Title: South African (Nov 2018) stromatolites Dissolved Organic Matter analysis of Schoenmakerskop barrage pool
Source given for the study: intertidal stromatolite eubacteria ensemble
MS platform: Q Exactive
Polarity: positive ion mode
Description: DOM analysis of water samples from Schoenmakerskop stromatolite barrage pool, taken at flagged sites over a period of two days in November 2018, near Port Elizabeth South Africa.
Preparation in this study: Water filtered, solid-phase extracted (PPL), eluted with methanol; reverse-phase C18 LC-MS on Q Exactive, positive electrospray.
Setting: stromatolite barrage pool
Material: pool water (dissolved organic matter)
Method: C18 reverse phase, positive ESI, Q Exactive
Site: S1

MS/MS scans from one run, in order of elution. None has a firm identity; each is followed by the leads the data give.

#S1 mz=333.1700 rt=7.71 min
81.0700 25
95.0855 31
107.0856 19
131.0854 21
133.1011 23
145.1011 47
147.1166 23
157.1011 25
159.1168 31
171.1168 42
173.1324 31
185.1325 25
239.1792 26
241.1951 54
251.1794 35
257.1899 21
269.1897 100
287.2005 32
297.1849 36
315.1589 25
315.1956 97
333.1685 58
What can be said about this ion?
Ion formula C19H25O5+; adduct and structure open. This scan alone may not settle the call.
Peak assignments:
333.1685 = C19H25O5+ (precursor)
315.1589 = C19H23O4+ (loss of H2O)
185.1325 = C14H17+
173.1324 = C13H17+
171.1168 = C13H15+
159.1168 = C12H15+
157.1011 = C12H13+
147.1166 = C11H15+
145.1011 = C11H13+
133.1011 = C10H13+
131.0854 = C10H11+
107.0856 = C8H11+
95.0855 = C7H11+
81.0700 = C6H9+

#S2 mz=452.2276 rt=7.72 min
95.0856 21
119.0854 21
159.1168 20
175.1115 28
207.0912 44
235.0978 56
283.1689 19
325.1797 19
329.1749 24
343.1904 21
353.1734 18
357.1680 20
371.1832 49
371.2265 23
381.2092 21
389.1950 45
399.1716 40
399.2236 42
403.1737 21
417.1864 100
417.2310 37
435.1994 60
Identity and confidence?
Likely formula C23H30O8 ([M+NH4]+, ion C23H34NO8+).

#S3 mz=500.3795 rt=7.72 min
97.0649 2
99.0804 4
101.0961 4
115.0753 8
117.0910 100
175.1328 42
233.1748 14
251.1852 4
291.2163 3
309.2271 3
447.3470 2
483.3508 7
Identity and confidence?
Likely PPG (8), CC(O)COC(C)COC(C)COC(C)COC(C)COC(C)COC(C)COC(C)CO (C24H50O9, [M+NH4]+).
Peak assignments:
233.1748 = C12H25O4+
175.1328 = C9H19O3+
117.0910 = C6H13O2+
115.0753 = C6H11O2+
101.0961 = C6H13O+
Ranked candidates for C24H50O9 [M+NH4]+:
PPG (8), CC(O)COC(C)COC(C)COC(C)COC(C)COC(C)COC(C)COC(C)CO, p=77%
OCCCOCCCOCCCOCCCOCCCOCCCOCCCOCCCO, p=5%
CC(O)COC(C)COC(C)COC(C)COCC(C)OCC(C)OCC(C)OCC(C)O, p=4%
other, p=14%

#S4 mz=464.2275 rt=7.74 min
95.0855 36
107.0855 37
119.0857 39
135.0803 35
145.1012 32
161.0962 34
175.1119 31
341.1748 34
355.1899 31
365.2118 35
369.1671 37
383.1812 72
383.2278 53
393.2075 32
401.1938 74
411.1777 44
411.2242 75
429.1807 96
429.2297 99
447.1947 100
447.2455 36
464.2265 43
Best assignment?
Tentative composition C24H34NO8+. This ion alone may not settle the call.
Peak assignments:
464.2265 = C24H34NO8+ (precursor)
411.2242 = C21H33NO7+•
355.1899 = C22H27O4+
341.1748 = C21H25O4+
175.1119 = C12H15O+
161.0962 = C11H13O+
145.1012 = C11H13+
135.0803 = C9H11O+
119.0857 = C9H11+
107.0855 = C8H11+
95.0855 = C7H11+

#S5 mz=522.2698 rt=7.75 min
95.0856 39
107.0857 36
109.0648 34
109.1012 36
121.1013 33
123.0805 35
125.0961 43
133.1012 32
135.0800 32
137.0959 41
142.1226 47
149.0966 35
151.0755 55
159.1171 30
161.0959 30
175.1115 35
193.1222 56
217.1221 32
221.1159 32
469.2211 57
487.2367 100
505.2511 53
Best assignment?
Ion formula C27H40NO9+; adduct and structure open.
Peak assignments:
469.2211 = C27H33O7+ (loss of 2 H2O + NH3)
217.1221 = C14H17O2+
193.1222 = C12H17O2+
175.1115 = C12H15O+
161.0959 = C11H13O+
159.1171 = C12H15+
151.0755 = C9H11O2+
149.0966 = C10H13O+
137.0959 = C9H13O+
135.0800 = C9H11O+
133.1012 = C10H13+
125.0961 = C8H13O+
123.0805 = C8H11O+
121.1013 = C9H13+
109.1012 = C8H13+
109.0648 = C7H9O+
107.0857 = C8H11+
95.0856 = C7H11+

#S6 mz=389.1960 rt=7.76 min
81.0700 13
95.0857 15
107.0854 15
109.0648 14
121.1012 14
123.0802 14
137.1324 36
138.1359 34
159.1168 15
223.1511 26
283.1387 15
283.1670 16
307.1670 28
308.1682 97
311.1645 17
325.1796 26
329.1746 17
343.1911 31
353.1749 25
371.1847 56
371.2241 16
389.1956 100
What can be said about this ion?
Likely formula C22H28O6 ([M+H]+, ion C22H29O6+).
Peak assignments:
389.1956 = C22H29O6+ (precursor)
371.1847 = C22H27O5+ (loss of H2O)
353.1749 = C22H25O4+ (loss of 2 H2O)
343.1911 = C21H27O4+ (loss of CH2O2)
329.1746 = C20H25O4+ (loss of C2H4O2)
325.1796 = C21H25O3+ (loss of CH2O2 + H2O)
311.1645 = C20H23O3+ (loss of C2H6O3)
159.1168 = C12H15+
137.1324 = C10H17+
123.0802 = C8H11O+
121.1012 = C9H13+
109.0648 = C7H9O+
107.0854 = C8H11+
95.0857 = C7H11+
81.0700 = C6H9+

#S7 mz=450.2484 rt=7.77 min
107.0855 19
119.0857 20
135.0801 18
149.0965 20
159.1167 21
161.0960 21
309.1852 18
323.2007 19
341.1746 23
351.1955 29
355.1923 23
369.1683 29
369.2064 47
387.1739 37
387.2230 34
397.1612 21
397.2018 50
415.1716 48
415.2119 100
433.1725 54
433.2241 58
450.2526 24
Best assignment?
Tentative composition C24H36NO7+. This ion alone may not settle the call.
Peak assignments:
450.2526 = C24H36NO7+ (precursor)
415.2119 = C24H31O6+ (loss of H2O + NH3)
397.2018 = C24H29O5+ (loss of 2 H2O + NH3)
369.2064 = C23H29O4+ (loss of CH7NO3)
351.1955 = C23H27O3+ (loss of CH9NO4)
341.1746 = C21H25O4+
323.2007 = C22H27O2+
309.1852 = C21H25O2+
161.0960 = C11H13O+
159.1167 = C12H15+
149.0965 = C10H13O+
135.0801 = C9H11O+
119.0857 = C9H11+
107.0855 = C8H11+

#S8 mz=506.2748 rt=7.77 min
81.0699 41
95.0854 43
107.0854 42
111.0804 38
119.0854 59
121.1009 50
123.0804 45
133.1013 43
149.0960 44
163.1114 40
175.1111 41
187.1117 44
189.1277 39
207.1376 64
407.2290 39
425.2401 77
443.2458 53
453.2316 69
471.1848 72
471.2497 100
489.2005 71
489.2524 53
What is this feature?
Tentative composition C27H40NO8+. This ion alone may not settle the call.
Peak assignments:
425.2401 = C22H35NO7+•
407.2290 = C22H33NO6+•
207.1376 = C13H19O2+
189.1277 = C13H17O+
187.1117 = C13H15O+
175.1111 = C12H15O+
163.1114 = C11H15O+
149.0960 = C10H13O+
133.1013 = C10H13+
123.0804 = C8H11O+
121.1009 = C9H13+
119.0854 = C9H11+
111.0804 = C7H11O+
107.0854 = C8H11+
95.0854 = C7H11+
81.0699 = C6H9+

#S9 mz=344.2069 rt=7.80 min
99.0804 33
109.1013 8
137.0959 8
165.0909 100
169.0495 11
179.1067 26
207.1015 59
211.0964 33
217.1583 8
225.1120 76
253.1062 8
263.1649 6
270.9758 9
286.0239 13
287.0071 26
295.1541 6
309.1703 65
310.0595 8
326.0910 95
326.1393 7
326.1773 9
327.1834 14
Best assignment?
Likely formula C17H26O6 ([M+NH4]+, ion C17H30NO6+).
Peak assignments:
309.1703 = C17H25O5+ (loss of H2O + NH3)
295.1541 = C16H23O5+ (loss of CH7NO)
263.1649 = C16H23O3+ (loss of CH7NO3)
225.1120 = C12H17O4+
217.1583 = C15H21O+
211.0964 = C11H15O4+
179.1067 = C11H15O2+
169.0495 = C8H9O4+
165.0909 = C10H13O2+
137.0959 = C9H13O+
109.1013 = C8H13+
99.0804 = C6H11O+

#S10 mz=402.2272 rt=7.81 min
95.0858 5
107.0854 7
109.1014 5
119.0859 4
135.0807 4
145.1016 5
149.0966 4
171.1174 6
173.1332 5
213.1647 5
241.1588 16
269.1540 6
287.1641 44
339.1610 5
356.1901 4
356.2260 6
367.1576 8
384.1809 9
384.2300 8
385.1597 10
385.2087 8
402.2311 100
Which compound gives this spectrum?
Low-mass fragments fit 145.1016 C11H13+, 135.0807 C9H11O+, 119.0859 C9H11+, 109.1014 C8H13+, 107.0854 C8H11+, 95.0858 C7H11+. Ranked ion formulas (unconfirmed): C23H32NO5+ (45% of fragment height).

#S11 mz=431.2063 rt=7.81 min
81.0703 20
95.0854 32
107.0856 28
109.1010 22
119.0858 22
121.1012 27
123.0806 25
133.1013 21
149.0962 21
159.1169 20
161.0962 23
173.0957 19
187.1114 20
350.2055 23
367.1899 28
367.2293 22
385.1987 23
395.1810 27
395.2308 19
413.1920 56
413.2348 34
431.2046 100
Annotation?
Ion formula C24H31O7+; adduct and structure open.
Peak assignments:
431.2046 = C24H31O7+ (precursor)
367.1899 = C23H27O4+ (loss of CH2O2 + H2O)
187.1114 = C13H15O+
173.0957 = C12H13O+
161.0962 = C11H13O+
159.1169 = C12H15+
149.0962 = C10H13O+
133.1013 = C10H13+
123.0806 = C8H11O+
121.1012 = C9H13+
119.0858 = C9H11+
109.1010 = C8H13+
107.0856 = C8H11+
95.0854 = C7H11+
81.0703 = C6H9+

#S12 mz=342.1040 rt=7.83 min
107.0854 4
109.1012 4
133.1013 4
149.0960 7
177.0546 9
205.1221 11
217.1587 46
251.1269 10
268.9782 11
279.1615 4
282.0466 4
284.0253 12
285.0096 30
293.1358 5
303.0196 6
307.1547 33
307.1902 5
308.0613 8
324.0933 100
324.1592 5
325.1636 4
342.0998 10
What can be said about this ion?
Reads as metal adduct ion.

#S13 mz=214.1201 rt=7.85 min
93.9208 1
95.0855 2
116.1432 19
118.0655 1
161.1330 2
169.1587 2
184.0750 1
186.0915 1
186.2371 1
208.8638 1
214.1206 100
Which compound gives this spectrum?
Ion formula C12H17NNaO+; adduct and structure open. This ion alone may not settle the call.

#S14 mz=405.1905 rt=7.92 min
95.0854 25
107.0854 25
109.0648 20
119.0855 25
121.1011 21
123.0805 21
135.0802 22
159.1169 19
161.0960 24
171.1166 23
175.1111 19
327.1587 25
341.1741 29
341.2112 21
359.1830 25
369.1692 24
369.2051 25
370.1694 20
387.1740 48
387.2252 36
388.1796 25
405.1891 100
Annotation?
Tentative composition C22H29O7+.
Peak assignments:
405.1891 = C22H29O7+ (precursor)
369.1692 = C22H25O5+ (loss of 2 H2O)
341.1741 = C21H25O4+ (loss of CH2O2 + H2O)
327.1587 = C20H23O4+ (loss of C2H6O3)
175.1111 = C12H15O+
171.1166 = C13H15+
161.0960 = C11H13O+
159.1169 = C12H15+
135.0802 = C9H11O+
123.0805 = C8H11O+
121.1011 = C9H13+
119.0855 = C9H11+
109.0648 = C7H9O+
107.0854 = C8H11+
95.0854 = C7H11+

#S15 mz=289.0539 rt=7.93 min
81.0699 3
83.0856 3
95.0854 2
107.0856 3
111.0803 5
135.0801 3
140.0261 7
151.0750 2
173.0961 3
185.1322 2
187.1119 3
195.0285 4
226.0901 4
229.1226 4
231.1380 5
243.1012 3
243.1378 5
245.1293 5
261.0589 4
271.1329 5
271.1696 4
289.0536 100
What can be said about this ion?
Precursor loses CO to 261.0589. Low-mass fragments fit 135.0801 C9H11O+, 83.0856 C6H11+, 81.0699 C6H9+.

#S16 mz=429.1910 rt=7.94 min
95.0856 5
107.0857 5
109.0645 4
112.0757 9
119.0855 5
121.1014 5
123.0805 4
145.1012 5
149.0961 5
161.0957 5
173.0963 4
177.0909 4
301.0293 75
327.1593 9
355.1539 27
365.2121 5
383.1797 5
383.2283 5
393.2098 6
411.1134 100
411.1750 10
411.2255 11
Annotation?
Low-mass fragments fit 145.1012 C11H13+, 119.0855 C9H11+, 112.0757 C6H10NO+, 95.0856 C7H11+.

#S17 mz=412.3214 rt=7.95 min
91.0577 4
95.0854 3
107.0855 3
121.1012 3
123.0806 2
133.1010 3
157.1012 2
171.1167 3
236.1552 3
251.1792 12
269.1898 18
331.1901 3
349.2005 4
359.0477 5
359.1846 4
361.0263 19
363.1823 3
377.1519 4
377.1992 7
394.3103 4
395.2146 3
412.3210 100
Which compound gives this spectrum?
Ion formula C27H42NO2+; adduct and structure open.

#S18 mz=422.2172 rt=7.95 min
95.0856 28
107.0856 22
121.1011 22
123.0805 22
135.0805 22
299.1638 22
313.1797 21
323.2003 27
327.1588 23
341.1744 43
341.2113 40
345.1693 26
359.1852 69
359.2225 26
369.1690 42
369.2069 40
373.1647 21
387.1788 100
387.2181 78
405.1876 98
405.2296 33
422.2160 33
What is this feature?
Likely formula C22H28O7 ([M+NH4]+, ion C22H32NO7+).
Peak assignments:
422.2160 = C22H32NO7+ (precursor)
373.1647 = C21H25O6+ (loss of CH7NO)
369.1690 = C22H25O5+ (loss of 2 H2O + NH3)
359.1852 = C21H27O5+ (loss of CH5NO2)
345.1693 = C20H25O5+ (loss of C2H7NO2)
341.1744 = C21H25O4+ (loss of CH7NO3)
327.1588 = C20H23O4+ (loss of C2H9NO3)
313.1797 = C20H25O3+
299.1638 = C19H23O3+
135.0805 = C9H11O+
123.0805 = C8H11O+
121.1011 = C9H13+
107.0856 = C8H11+
95.0856 = C7H11+

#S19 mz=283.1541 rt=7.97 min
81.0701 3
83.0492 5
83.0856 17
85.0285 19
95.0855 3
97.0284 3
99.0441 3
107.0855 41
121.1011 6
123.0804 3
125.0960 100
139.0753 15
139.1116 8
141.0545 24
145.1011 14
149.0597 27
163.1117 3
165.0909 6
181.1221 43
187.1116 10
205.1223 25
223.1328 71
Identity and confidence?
Likely formula C15H22O5 ([M+H]+, ion C15H23O5+).
Peak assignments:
223.1328 = C13H19O3+ (loss of C2H4O2)
205.1223 = C13H17O2+ (loss of C2H6O3)
187.1116 = C13H15O+ (loss of C2H8O4)
181.1221 = C11H17O2+
165.0909 = C10H13O2+
149.0597 = C9H9O2+
145.1011 = C11H13+
141.0545 = C7H9O3+
139.1116 = C9H15O+
139.0753 = C8H11O2+
125.0960 = C8H13O+
121.1011 = C9H13+
107.0855 = C8H11+
85.0285 = C4H5O2+
83.0856 = C6H11+
83.0492 = C5H7O+

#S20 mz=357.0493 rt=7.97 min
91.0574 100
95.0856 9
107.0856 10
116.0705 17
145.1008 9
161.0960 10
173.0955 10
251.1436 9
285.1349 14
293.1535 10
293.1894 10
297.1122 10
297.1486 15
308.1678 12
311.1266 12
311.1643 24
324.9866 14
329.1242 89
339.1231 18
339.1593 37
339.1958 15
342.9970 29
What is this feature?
Low-mass fragments fit 145.1008 C11H13+, 116.0705 C5H10NO2+, 107.0856 C8H11+, 95.0856 C7H11+.

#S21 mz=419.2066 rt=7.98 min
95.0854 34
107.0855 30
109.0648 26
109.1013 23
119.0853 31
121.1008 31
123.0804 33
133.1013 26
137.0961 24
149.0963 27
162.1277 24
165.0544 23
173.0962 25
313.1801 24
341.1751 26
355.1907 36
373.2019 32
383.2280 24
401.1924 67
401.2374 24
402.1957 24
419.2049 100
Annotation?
Ion formula C23H31O7+; adduct and structure open.
Peak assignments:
419.2049 = C23H31O7+ (precursor)
373.2019 = C22H29O5+ (loss of CH2O2)
355.1907 = C22H27O4+ (loss of CH2O2 + H2O)
341.1751 = C21H25O4+ (loss of C2H6O3)
313.1801 = C20H25O3+
173.0962 = C12H13O+
165.0544 = C9H9O3+
149.0963 = C10H13O+
137.0961 = C9H13O+
133.1013 = C10H13+
123.0804 = C8H11O+
121.1008 = C9H13+
119.0853 = C9H11+
109.1013 = C8H13+
109.0648 = C7H9O+
107.0855 = C8H11+
95.0854 = C7H11+

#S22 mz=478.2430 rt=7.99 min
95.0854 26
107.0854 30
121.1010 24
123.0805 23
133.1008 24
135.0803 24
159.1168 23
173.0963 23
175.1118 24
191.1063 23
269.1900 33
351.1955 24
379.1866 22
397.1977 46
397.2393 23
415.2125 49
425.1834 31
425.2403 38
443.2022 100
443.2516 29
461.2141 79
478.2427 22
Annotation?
Ion formula C25H36NO8+; adduct and structure open.
Peak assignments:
478.2427 = C25H36NO8+ (precursor)
425.2403 = C22H35NO7+•
415.2125 = C24H31O6+ (loss of CH5NO2)
351.1955 = C23H27O3+
269.1900 = C19H25O+
191.1063 = C12H15O2+
175.1118 = C12H15O+
173.0963 = C12H13O+
159.1168 = C12H15+
135.0803 = C9H11O+
133.1008 = C10H13+
123.0805 = C8H11O+
121.1010 = C9H13+
107.0854 = C8H11+
95.0854 = C7H11+
